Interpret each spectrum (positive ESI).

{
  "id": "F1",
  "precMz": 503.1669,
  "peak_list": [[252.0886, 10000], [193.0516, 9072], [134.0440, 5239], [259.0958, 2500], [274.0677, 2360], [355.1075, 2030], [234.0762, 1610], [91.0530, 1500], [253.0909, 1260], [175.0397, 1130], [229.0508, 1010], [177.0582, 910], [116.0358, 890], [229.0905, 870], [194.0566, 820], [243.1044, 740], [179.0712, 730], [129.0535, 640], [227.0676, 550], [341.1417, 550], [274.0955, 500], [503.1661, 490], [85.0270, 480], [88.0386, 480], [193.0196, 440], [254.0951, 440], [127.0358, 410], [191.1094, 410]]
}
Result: Tentative composition C24H27N2O10+. Another ion of the same compound would help confirm this. tR 105 s.
Peak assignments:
  85.0270 = C4H5O2+
  88.0386 = C3H6NO2+
  91.0530 = C7H7+
  129.0535 = C6H9O3+
  134.0440 = C4H8NO4+
  175.0397 = C10H7O3+
  179.0712 = C10H11O3+
  227.0676 = C9H11N2O5+
  229.0508 = C13H9O4+
  229.0905 = C7H17O8+
  234.0762 = C12H12NO4+
  259.0958 = C15H15O4+
  355.1075 = C22H15N2O3+
  503.1661 = C24H27N2O10+ (precursor)

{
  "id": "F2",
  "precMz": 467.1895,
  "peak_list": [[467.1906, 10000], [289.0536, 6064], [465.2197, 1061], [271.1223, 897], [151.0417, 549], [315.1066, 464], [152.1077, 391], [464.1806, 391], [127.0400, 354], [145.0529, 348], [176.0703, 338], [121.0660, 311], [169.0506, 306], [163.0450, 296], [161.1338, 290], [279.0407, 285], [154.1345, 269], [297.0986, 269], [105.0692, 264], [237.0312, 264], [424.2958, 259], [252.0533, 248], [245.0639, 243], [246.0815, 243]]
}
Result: Tentative composition C21H32NaO10+. Another ion of the same compound would help confirm this. tR 110 s.
Peak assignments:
  105.0692 = C8H9+
  121.0660 = C8H9O+
  127.0400 = C6H7O3+
  161.1338 = C12H17+
  169.0506 = C8H9O4+
  297.0986 = C14H17O7+
  467.1906 = C21H32NaO10+ (precursor)

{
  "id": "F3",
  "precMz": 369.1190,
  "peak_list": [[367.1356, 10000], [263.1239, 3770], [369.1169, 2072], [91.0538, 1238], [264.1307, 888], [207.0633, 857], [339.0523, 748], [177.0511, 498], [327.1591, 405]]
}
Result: Tentative composition C17H21O9+. A better scan would help confirm this. Much of the strong signal is not assigned to this ion. tR 110 s.

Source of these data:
Organism or sample type: Citrus sinensis
Instrument: maXis 4G
Preparation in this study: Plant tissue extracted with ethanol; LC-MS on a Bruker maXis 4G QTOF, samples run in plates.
Genotype: rootstock: Sour Orange
Hlb disease rating: 3
Health: Non-Survivor
Material: Roots
Strain: Parson Brown
Title: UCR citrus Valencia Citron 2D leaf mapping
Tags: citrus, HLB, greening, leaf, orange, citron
